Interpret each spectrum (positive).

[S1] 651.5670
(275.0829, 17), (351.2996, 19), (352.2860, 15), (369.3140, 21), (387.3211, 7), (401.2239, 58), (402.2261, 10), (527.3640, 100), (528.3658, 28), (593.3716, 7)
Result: Ion formula C39H75N2O5+; adduct and structure open. A better scan would help confirm this. Much of the strong signal is not assigned to this ion. Elutes at 10.7 min.

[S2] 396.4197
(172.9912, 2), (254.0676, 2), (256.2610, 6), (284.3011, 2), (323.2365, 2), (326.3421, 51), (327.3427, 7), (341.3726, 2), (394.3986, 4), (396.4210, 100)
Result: Best ion formula, uncertain: C26H54NO+. A better scan would help confirm this. Elutes at 10.7 min.
Structure candidates for C26H53NO [M+H]+, most likely first: 0.11 N-butyldocosanamide, CCCCCCCCCCCCCCCCCCCCCC(=O)NCCCC; 0.06 N-tert-butyldocosanamide, CCCCCCCCCCCCCCCCCCCCCC(=O)NC(C)(C)C; 0.06 N-(2-methylpropyl)docosanamide, CCCCCCCCCCCCCCCCCCCCCC(=O)NCC(C)C; 0.03 N-octadecyloctanamide, CCCCCCCCCCCCCCCCCCNC(=O)CCCCCCC; 0.74 other

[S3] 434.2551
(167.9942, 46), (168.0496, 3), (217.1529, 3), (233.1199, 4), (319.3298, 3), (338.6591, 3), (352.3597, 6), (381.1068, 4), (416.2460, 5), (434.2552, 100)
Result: Neutral losses: H2O to 416.2460. Best ion formula, uncertain: C24H36NO6+. A better scan would help confirm this. Elutes at 10.7 min.

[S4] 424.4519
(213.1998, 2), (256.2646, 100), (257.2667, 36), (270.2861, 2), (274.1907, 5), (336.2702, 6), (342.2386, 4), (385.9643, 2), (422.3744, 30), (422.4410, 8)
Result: Best ion formula, uncertain: C28H58NO+. A better scan would help confirm this. Elutes at 10.7 min.

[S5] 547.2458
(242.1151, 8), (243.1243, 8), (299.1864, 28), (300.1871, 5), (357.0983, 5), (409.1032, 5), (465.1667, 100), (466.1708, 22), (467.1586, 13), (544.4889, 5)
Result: Best ion formula, uncertain: C31H36ClN4O3+. Elutes at 10.7 min.

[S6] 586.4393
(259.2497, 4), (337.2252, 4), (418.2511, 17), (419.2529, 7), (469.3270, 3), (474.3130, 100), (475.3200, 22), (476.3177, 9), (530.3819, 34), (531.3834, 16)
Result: Assigned ions: 474.3130 C28H45NO3P+, 418.2511 C24H37NO3P+. Ion C36H61NO3P+, likely [M+H]+ of C36H60NO3P; structure open. Likely class: Benzene and substituted derivatives. Elutes at 10.8 min.
Structure candidates for C36H60NO3P [M+H]+, most likely first: 0.11 CCCCN(CCCC)P(=O)(Oc1ccc(C(C)(C)C)cc1C(C)(C)C)Oc1ccc(C(C)(C)C)cc1C(C)(C)C (in silico); 0.03 CC(C)(C)c1cc(C(C)(C)C)c(OP(N)(=O)Oc2c(C(C)(C)C)cc(C(C)(C)C)cc2C(C)(C)C)c(C(C)(C)C)c1 (in silico); 0.86 other

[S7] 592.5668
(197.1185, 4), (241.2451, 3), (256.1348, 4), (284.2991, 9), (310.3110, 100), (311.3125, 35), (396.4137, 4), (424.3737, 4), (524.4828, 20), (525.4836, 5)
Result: Best ion formula, uncertain: C38H74NO3+. Elutes at 10.8 min.
Structure candidates for C38H73NO3 [M+H]+, most likely first: 0.13 2-(octadecanoylamino)ethyl (Z)-octadec-9-enoate, CCCCCCCCC=CCCCCCCCC(=O)OCCNC(=O)CCCCCCCCCCCCCCCCC; 0.87 other

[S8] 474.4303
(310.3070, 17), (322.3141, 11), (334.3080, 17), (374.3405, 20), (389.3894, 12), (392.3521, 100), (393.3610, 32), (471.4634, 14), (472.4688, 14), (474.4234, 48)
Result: Best ion formula, uncertain: C31H56NO2+. Elutes at 10.8 min.

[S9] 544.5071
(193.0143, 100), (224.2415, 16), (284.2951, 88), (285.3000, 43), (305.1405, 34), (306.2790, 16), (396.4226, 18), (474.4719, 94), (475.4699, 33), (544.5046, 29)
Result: Best ion formula, uncertain: C36H66NO2+. A better scan would help confirm this. Elutes at 10.8 min.

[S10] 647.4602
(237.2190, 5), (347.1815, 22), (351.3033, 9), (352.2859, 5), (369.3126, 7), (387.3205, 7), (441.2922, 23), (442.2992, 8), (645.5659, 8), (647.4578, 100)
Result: Ion formula C42H64O3P+; adduct and structure open. A better scan would help confirm this. Elutes at 10.9 min.

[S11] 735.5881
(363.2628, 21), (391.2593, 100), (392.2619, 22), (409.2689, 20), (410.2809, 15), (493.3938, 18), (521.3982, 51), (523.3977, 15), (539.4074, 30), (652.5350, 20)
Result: Best ion formula, uncertain: C43H79N2O7+. Elutes at 11.0 min.

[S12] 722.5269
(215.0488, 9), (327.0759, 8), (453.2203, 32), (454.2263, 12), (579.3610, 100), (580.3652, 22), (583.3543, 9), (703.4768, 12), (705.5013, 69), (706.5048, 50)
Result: Neutral losses: NH3 to 705.5013. Elutes at 11.1 min.

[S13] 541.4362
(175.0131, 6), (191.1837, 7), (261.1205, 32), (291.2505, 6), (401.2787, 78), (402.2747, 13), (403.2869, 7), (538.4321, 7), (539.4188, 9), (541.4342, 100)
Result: Best ion formula, uncertain: C30H63NaO4P+. A better scan would help confirm this. Elutes at 11.1 min.

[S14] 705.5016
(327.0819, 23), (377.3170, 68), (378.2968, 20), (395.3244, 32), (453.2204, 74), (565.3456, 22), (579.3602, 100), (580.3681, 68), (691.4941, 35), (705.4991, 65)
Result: Best ion formula, uncertain: C45H70O4P+. A better scan would help confirm this. Elutes at 11.1 min.
Structure candidates for C45H69O4P [M+H]+, most likely first: 0.05 tris(4-nonylphenyl) phosphate, CCCCCCCCCc1ccc(OP(=O)(Oc2ccc(CCCCCCCCC)cc2)Oc2ccc(CCCCCCCCC)cc2)cc1; 0.05 tris(2-nonylphenyl) phosphate, CCCCCCCCCc1ccccc1OP(=O)(Oc1ccccc1CCCCCCCCC)Oc1ccccc1CCCCCCCCC; 0.90 other

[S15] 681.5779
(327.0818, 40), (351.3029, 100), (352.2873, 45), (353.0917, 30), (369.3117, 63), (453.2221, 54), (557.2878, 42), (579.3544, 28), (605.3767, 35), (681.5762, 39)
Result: Assigned ions: 369.3117 C21H41N2O3+, 351.3029 C26H39+. Best ion formula, uncertain: C40H77N2O6+. Elutes at 11.2 min.

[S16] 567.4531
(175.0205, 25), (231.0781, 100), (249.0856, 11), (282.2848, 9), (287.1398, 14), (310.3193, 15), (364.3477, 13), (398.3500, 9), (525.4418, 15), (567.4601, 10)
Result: Neutral losses: C2H2O to 525.4418. Best ion formula, uncertain: C36H64KO2+. Another ion of the same compound would help confirm this. Elutes at 11.2 min.

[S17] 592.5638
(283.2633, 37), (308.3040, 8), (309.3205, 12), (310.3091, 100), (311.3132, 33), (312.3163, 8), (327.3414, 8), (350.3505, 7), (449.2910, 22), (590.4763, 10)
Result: A weak lead: Cer 38:1;O3, C38H75NO4, [M+H-H2O]+. A better scan would help confirm this. Elutes at 11.2 min.

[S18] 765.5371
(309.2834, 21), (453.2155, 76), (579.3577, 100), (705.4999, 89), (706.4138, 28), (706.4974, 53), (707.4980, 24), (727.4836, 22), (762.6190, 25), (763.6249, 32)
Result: Best ion formula, uncertain: C42H79NaO8P+. Another ion of the same compound would help confirm this. Much of the strong signal is not assigned to this ion. Elutes at 11.2 min.

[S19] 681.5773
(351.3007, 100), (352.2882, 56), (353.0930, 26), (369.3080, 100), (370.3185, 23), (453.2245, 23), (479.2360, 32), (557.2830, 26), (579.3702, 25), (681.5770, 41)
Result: Best ion formula, uncertain: C40H77N2O6+. Elutes at 11.3 min.

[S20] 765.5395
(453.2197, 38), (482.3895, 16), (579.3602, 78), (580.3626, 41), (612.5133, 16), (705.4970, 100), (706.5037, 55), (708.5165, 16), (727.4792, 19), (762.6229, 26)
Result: Ion formula C42H79NaO8P+; adduct and structure open. Another ion of the same compound would help confirm this. Much of the strong signal is not assigned to this ion. Elutes at 11.3 min.

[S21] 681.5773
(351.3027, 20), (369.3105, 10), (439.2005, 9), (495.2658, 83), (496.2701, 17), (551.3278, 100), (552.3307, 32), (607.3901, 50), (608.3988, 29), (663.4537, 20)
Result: Best ion formula, uncertain: C40H77N2O6+. A better scan would help confirm this. Much of the strong signal is not assigned to this ion. Elutes at 11.3 min.

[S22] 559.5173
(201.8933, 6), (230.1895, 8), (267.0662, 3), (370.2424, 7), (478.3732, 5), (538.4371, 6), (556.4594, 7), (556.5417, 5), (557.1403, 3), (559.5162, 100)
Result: Best ion formula, uncertain: C34H68N2NaO2+. Another ion of the same compound would help confirm this. Elutes at 11.4 min.

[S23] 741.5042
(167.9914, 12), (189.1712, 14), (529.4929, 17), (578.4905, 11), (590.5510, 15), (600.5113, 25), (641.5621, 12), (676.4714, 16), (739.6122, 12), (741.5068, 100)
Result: Best ion formula, uncertain: C39H75NaO9P+. Another ion of the same compound would help confirm this. Elutes at 11.5 min.

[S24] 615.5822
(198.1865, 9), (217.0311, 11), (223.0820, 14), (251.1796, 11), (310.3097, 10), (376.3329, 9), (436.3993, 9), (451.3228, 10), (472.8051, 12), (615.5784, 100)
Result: Best ion formula, uncertain: C38H76N2NaO2+. Another ion of the same compound would help confirm this. Elutes at 11.6 min.

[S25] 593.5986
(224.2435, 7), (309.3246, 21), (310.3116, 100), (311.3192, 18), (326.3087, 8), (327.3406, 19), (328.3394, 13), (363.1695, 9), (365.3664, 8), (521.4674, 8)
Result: Ion C38H77N2O2+, likely [M+H]+ of C38H76N2O2; structure open. A better scan would help confirm this. Elutes at 11.6 min.
Structure candidates for C38H76N2O2 [M+H]+, most likely first: 0.35 CCCCCCCCCCCCCCCCCC(=O)NCCNC(=O)CCCCCCCCCCCCCCCCC; 0.04 CC(C)CCCCCCCCCCCCCCC(=O)NCCNC(=O)CCCCCCCCCCCCCCC(C)C; 0.61 other

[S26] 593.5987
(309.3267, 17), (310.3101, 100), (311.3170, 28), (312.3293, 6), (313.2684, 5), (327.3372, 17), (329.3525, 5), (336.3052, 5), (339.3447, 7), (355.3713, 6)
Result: Fragment formulas: 327.3372 C20H43N2O+, 310.3101 C20H40NO+, 309.3267 C20H41N2+. [M+H]+ of C38H76N2O2; probably CCCCCCCCCCCCCCCCCC(=O)NCCNC(=O)CCCCCCCCCCCCCCCCC or a near isomer. Likely class: Fatty Acyls. Elutes at 11.6 min.
Structure candidates for C38H76N2O2 [M+H]+, most likely first: 0.73 CCCCCCCCCCCCCCCCCC(=O)NCCNC(=O)CCCCCCCCCCCCCCCCC; 0.27 other

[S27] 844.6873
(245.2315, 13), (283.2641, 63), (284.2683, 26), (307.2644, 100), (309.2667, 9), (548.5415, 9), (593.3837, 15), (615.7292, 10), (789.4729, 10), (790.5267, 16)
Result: Peaks explained: 307.2644 C20H35O2+, 283.2641 C18H35O2+. Best ion formula, uncertain: C48H94NO10+. Elutes at 11.7 min.

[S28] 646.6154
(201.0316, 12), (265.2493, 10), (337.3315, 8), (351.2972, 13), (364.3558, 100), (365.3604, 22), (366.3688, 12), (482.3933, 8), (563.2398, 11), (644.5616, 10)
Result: Best ion formula, uncertain: C42H80NO3+. A better scan would help confirm this. Elutes at 11.9 min.

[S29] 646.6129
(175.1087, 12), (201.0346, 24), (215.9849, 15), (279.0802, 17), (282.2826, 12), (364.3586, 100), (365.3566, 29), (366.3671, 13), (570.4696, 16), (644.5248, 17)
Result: Best ion formula, uncertain: C42H80NO3+. Elutes at 11.9 min.

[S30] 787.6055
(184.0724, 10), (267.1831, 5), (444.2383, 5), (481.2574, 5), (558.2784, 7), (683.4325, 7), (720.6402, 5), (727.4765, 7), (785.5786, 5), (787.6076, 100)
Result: Best ion formula, uncertain: C44H85NO8P+. The selected precursor is its M+1 isotope peak. Elutes at 11.9 min.

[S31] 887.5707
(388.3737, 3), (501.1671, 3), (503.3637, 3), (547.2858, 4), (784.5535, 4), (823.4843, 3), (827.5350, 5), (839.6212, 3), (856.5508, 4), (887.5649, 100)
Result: Best ion formula, uncertain: C55H75N4O6+. A better scan would help confirm this. Elutes at 12.0 min.

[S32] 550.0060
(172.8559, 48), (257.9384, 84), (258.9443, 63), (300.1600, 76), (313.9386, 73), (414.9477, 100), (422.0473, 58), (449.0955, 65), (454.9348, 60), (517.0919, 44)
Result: Reads as inorganic or metal-containing ion. Elutes at 12.6 min.

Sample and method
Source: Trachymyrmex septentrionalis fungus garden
MS platform: maXis
Study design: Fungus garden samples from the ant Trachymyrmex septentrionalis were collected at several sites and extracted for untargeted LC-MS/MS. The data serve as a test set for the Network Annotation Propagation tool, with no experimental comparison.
Material: fungus garden
Method: C18 reversed phase, ESI, maXis Q-TOF
Extract: dichloromethane/methanol
Project: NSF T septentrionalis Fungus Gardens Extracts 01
